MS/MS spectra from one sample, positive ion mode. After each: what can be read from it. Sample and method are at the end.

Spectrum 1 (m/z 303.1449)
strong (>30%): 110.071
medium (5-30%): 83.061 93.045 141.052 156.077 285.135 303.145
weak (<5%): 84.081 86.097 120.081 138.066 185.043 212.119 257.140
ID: Tentatively Histidinyl-Phenylalanine, NC(Cc1cnc[nH]1)C(=O)NC(Cc1ccccc1)C(=O)O or a related isomer (C15H18N4O3, [M+H]+). Class: Carboxylic acids and derivatives. Estimated probability 0.52. RT = 138 s.
Chance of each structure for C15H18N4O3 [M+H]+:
  Histidinyl-Phenylalanine, NC(Cc1cnc[nH]1)C(=O)NC(Cc1ccccc1)C(=O)O, p=29%
  Phe-his, NC(Cc1ccccc1)C(=O)NC(Cc1cnc[nH]1)C(=O)O, p=5%
  something else, p=66%
Annotated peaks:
  83.061 = C4H7N2+
  93.045 = C5H5N2+
  110.071 = C5H8N3+
  156.077 = C6H10N3O2+
  257.140 = C14H17N4O+ loss of CH2O2
  285.135 = C15H17N4O2+ loss of H2O
  303.145 = C15H19N4O3+ precursor

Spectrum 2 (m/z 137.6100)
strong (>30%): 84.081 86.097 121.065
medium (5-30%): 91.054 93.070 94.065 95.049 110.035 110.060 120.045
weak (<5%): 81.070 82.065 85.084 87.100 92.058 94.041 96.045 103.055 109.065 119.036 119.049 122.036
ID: No confident formula. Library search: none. RT = 164 s

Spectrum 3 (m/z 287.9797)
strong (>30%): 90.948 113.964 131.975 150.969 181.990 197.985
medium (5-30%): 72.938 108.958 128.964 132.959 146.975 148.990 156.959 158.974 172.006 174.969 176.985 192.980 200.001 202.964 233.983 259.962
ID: Reads as inorganic or metal-containing ion. Estimated probability 0.80. RT = 36 s

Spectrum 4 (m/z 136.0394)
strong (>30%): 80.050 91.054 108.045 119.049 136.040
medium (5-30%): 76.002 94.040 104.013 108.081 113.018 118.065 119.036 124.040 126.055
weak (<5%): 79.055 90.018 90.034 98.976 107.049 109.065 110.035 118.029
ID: The ion is C7H6NO2+. RT = 102 s

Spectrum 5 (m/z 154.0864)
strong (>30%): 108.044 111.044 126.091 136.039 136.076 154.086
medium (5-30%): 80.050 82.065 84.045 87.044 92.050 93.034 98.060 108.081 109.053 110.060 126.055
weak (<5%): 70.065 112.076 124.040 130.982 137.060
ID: The ion is C8H12NO2+. Estimated probability 1.00. RT = 98 s.
Annotated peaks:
  80.050 = C5H6N+ loss of C3H6O2
  82.065 = C5H8N+ loss of C3H4O2
  84.045 = C4H6NO+ loss of C4H6O
  87.044 = C4H7O2+ loss of C4H5N
  92.050 = C6H6N+ loss of C2H6O2
  93.034 = C6H5O+ loss of C2H7NO
  98.060 = C5H8NO+ loss of C3H4O
  108.044 = C6H6NO+ loss of C2H6O
  108.081 = C7H10N+ loss of CH2O2
  110.060 = C6H8NO+ loss of C2H4O
  111.044 = C6H7O2+ loss of C2H5N
  124.040 = C6H6NO2+ loss of C2H6
  126.055 = C6H8NO2+ loss of C2H4
  126.091 = C7H12NO+ loss of CO
  136.076 = C8H10NO+ loss of H2O
  137.060 = C8H9O2+ loss of NH3
  154.086 = C8H12NO2+ precursor

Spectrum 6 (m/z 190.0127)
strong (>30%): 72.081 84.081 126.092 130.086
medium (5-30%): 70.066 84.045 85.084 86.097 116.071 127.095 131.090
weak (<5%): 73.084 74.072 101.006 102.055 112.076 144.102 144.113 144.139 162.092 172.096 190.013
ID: Ion formula probably C5H5KN5O+. This ion alone may not settle the call. Some main peaks are unassigned, so the spectrum may be mixed. RT = 81 s

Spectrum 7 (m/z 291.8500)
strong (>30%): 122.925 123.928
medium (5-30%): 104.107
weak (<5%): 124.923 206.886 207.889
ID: Reads as inorganic or metal-containing ion. Estimated probability 0.80. RT = 62 s

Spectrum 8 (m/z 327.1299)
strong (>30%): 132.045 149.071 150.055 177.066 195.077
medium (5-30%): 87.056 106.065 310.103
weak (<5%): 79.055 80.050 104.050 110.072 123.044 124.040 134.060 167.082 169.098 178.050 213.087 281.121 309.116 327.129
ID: [M+H]+ of C13H18N4O6; best candidate, uncertain: NC(=O)CC(NC(=O)c1ccc(CCC(N)C(=O)O)[nH]1)C(=O)O. Class: Carboxylic acids and derivatives. Estimated probability 0.66. RT = 136 s.
Chance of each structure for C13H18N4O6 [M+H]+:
  NC(=O)CC(NC(=O)c1ccc(CCC(N)C(=O)O)[nH]1)C(=O)O, p=66%
  something else, p=34%
Annotated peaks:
  87.056 = C3H7N2O+
  106.065 = C7H8N+
  132.045 = C8H6NO+
  149.071 = C8H9N2O+
  150.055 = C8H8NO2+
  169.098 = C8H13N2O2+
  177.066 = C9H9N2O2+
  195.077 = C9H11N2O3+
  310.103 = C13H16N3O6+ loss of NH3
  327.129 = C13H19N4O6+ precursor

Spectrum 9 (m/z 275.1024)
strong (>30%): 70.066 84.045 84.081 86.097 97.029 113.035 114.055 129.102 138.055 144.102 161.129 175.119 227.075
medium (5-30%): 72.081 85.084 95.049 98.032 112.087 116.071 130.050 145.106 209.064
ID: Ion formula probably C14H15N2O4+. This scan alone may not settle the call. Estimated probability 0.84. RT = 72 s.
Annotated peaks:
  70.066 = C4H8N+
  72.081 = C4H10N+
  84.045 = C4H6NO+
  84.081 = C5H10N+
  95.049 = C6H7O+
  97.029 = C5H5O2+
  113.035 = C4H5N2O2+
  114.055 = C5H8NO2+
  116.071 = C5H10NO2+
  130.050 = C5H8NO3+
  138.055 = C7H8NO2+

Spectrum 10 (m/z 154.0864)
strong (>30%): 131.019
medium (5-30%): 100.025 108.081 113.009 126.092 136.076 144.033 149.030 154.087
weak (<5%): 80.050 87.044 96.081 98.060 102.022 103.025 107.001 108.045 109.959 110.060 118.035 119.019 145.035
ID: The ion is C8H12NO2+. This scan alone may not settle the call. Some main peaks are unassigned, so the spectrum may be mixed. RT = 48 s

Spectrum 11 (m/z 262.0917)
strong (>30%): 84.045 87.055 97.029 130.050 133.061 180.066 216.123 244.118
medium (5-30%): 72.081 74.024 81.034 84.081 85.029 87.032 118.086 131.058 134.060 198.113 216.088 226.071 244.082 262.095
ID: The ion is C10H16NO7+. Estimated probability 0.94. RT = 94 s.
Annotated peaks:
  72.081 = C4H10N+
  74.024 = C2H4NO2+
  81.034 = C5H5O+
  84.045 = C4H6NO+
  84.081 = C5H10N+
  85.029 = C4H5O2+
  97.029 = C5H5O2+
  118.086 = C5H12NO2+
  130.050 = C5H8NO3+
  134.060 = C8H8NO+
  180.066 = C9H10NO3+ loss of CH6O4
  216.088 = C9H14NO5+ loss of CH2O2
  226.071 = C10H12NO5+ loss of 2 H2O
  244.082 = C10H14NO6+ loss of H2O
  262.095 = C10H16NO7+ precursor

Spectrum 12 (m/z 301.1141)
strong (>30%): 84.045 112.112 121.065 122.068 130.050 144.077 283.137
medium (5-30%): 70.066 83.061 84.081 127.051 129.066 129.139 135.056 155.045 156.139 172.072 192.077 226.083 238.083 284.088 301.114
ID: Ion C11H17N4O6+, likely [M+H]+ of C11H16N4O6; structure open. Class: Carboxylic acids and derivatives. Estimated probability 0.80. RT = 105 s.
Chance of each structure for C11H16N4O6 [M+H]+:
  N#CCC(NC(=O)CCC(N)C(=O)O)C(=O)NCC(=O)O (in silico), p=11%
  something else, p=89%
Annotated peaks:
  70.066 = C4H8N+
  83.061 = C4H7N2+
  84.045 = C4H6NO+
  84.081 = C5H10N+
  112.112 = C7H14N+
  121.065 = C8H9O+
  127.051 = C5H7N2O2+
  129.066 = C5H9N2O2+
  130.050 = C5H8NO3+
  135.056 = C7H7N2O+
  144.077 = C5H10N3O2+
  155.045 = C6H7N2O3+
  172.072 = C6H10N3O3+
  192.077 = C9H10N3O2+
  226.083 = C9H12N3O4+ loss of C2H5NO2
  238.083 = C10H12N3O4+ loss of CH5NO2
  284.088 = C11H14N3O6+ loss of NH3
  301.114 = C11H17N4O6+ precursor

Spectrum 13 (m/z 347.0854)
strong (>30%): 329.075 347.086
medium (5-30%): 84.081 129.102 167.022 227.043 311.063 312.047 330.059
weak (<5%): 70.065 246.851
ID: Tentatively NC(=O)CCC(NCC(=O)C(O)C(O)C(O)CO)C(=O)O or a related isomer (C11H20N2O8, [M+K]+). Class: Carboxylic acids and derivatives. This ion alone may not settle the call. Estimated probability 0.51. RT = 67 s.
Annotated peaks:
  84.081 = C5H10N+
  129.102 = C6H13N2O+
  167.022 = C5H8KN2O2+
  227.043 = C7H12KN2O4+
  311.063 = C11H16KN2O6+ loss of 2 H2O
  312.047 = C11H15KNO7+ loss of H2O + NH3
  329.075 = C11H18KN2O7+ loss of H2O
  330.059 = C11H17KNO8+ loss of NH3
  347.086 = C11H20KN2O8+ precursor

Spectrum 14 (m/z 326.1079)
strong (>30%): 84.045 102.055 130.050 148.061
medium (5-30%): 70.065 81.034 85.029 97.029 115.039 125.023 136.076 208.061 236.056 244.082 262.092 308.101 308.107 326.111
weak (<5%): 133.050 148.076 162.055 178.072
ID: [M+H]+ of C11H19NO10; best candidate, uncertain: O=C(O)CCC(NC(=O)C(O)C(O)C(O)C(O)CO)C(=O)O. Class: Carboxylic acids and derivatives. Estimated probability 0.67. RT = 149 s.
Chance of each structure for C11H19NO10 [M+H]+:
  O=C(O)CCC(NC(=O)C(O)C(O)C(O)C(O)CO)C(=O)O, p=67%
  something else, p=33%
Annotated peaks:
  70.065 = C4H8N+
  81.034 = C5H5O+
  84.045 = C4H6NO+
  85.029 = C4H5O2+
  97.029 = C5H5O2+
  102.055 = C4H8NO2+
  115.039 = C5H7O3+
  125.023 = C6H5O3+
  130.050 = C5H8NO3+
  133.050 = C5H9O4+
  136.076 = C8H10NO+
  148.061 = C5H10NO4+
  148.076 = C9H10NO+
  162.055 = C9H8NO2+
  178.072 = C6H12NO5+
  208.061 = C10H10NO4+
  236.056 = C11H10NO5+ loss of H10O5
  244.082 = C10H14NO6+ loss of CH6O4
  262.092 = C10H16NO7+ loss of CH2O2 + H2O
  326.111 = C11H20NO10+ precursor

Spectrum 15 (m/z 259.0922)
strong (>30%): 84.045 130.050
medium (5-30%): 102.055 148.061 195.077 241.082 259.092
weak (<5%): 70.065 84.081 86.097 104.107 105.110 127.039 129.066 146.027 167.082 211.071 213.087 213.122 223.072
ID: Tentatively Glu-glu, NC(CCC(=O)O)C(=O)NC(CCC(=O)O)C(=O)O or a related isomer (C10H16N2O7, [M+H-H2O]+). Class: Carboxylic acids and derivatives. Estimated probability 0.52. RT = 87 s.
Chance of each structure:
  Glu-glu, NC(CCC(=O)O)C(=O)NC(CCC(=O)O)C(=O)O as [M+H-H2O]+, p=33%
  PyroGlu-Glu, O=C(O)CCC(NC(=O)C1CCC(=O)N1)C(=O)O as [M+H]+, p=17%
  .gamma.-Glutamyl-L-glutamic Acid, NC(CCC(=O)NC(CCC(=O)O)C(=O)O)C(=O)O as [M+H-H2O]+, p=8%
  something else, p=42%
Annotated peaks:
  84.045 = C4H6NO+
  84.081 = C5H10N+
  102.055 = C4H8NO2+
  130.050 = C5H8NO3+
  148.061 = C5H10NO4+
  195.077 = C9H11N2O3+ loss of CH2O2 + H2O
  213.087 = C9H13N2O4+ loss of CH2O2
  241.082 = C10H13N2O5+ loss of H2O
  259.092 = C10H15N2O6+ precursor

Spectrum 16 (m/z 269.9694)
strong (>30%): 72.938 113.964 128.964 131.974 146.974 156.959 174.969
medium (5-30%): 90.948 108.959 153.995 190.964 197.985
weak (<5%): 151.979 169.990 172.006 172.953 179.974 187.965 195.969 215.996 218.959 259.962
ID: Reads as inorganic or metal-containing ion. Estimated probability 0.80. RT = 35 s

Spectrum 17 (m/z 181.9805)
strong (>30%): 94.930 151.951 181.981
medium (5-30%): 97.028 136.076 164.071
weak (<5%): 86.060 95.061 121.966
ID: Reads as inorganic or metal-containing ion. Estimated probability 0.80. RT = 63 s

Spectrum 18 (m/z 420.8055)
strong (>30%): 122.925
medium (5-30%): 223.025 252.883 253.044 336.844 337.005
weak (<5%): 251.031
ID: Reads as inorganic or metal-containing ion. Estimated probability 0.80. RT = 56 s

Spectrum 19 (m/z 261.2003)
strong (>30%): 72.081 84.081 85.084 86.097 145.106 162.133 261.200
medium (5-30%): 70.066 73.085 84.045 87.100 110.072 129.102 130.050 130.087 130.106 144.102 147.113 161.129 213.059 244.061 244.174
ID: Tentatively H-Lys-Leu-OH, CC(C)CC(NC(=O)C(N)CCCCN)C(=O)O or a related isomer (C12H25N3O3, [M+H]+). Class: Carboxylic acids and derivatives. The selected precursor is its M+1 isotope peak. Estimated probability 0.53. RT = 102 s

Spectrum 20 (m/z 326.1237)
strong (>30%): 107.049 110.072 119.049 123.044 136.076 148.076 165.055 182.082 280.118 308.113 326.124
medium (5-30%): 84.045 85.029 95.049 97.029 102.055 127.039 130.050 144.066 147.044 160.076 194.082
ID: Likely N-Fructosyl tyrosine, O=C(O)C(Cc1ccc(O)cc1)NCC1(O)OC(CO)C(O)C1O or a close isomer (C15H21NO8, [M+H-H2O]+). Class: Carboxylic acids and derivatives. Estimated probability 0.72. RT = 138 s.
Chance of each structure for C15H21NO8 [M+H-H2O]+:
  N-Fructosyl tyrosine, O=C(O)C(Cc1ccc(O)cc1)NCC1(O)OC(CO)C(O)C1O, p=25%
  N-(1-deoxy-fructopyranos-1-yl)-tyrosine betaine, O=C(O)C(Cc1ccc(O)cc1)NCC1(O)OCC(O)C(O)C1O, p=12%
  O=C(O)C(Cc1ccc(O)cc1)NCC(=O)C(O)C(O)C(O)CO, p=8%
  O=C(O)C(Cc1ccc(O)cc1)NC1(CO)OC(CO)C(O)C1O, p=7%
  something else, p=48%
Annotated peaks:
  84.045 = C4H6NO+
  85.029 = C4H5O2+
  95.049 = C6H7O+
  97.029 = C5H5O2+
  102.055 = C4H8NO2+
  107.049 = C7H7O+
  119.049 = C8H7O+
  123.044 = C7H7O2+
  127.039 = C6H7O3+
  130.050 = C5H8NO3+
  136.076 = C8H10NO+
  144.066 = C6H10NO3+
  147.044 = C9H7O2+
  148.076 = C9H10NO+
  160.076 = C10H10NO+
  165.055 = C9H9O3+
  182.082 = C9H12NO3+
  194.082 = C10H12NO3+
  280.118 = C14H18NO5+ loss of CH2O2
  308.113 = C15H18NO6+ loss of H2O
  326.124 = C15H20NO7+ precursor

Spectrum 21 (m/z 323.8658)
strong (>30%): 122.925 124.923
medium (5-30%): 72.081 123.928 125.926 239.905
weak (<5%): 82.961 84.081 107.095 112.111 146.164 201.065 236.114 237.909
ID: Reads as inorganic or metal-containing ion. Estimated probability 0.80. RT = 58 s

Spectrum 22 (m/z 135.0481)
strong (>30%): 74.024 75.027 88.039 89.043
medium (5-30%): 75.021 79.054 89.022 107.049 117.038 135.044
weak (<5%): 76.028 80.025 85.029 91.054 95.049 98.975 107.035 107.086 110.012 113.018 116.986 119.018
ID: The ion is C4H8NO4+. The selected precursor is its M+1 isotope peak. RT = 91 s

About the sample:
Sample origin: Solanum lycopersicum
Instrument: Q Exactive
Preparation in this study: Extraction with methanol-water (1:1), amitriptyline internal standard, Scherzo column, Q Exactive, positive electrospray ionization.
Sample: material: Endocarp; extract: methanol-water (1:1); method: Scherzo column, positive ESI, Q Exactive
Dataset: Tomato Endophyte Positive Mode
MassIVE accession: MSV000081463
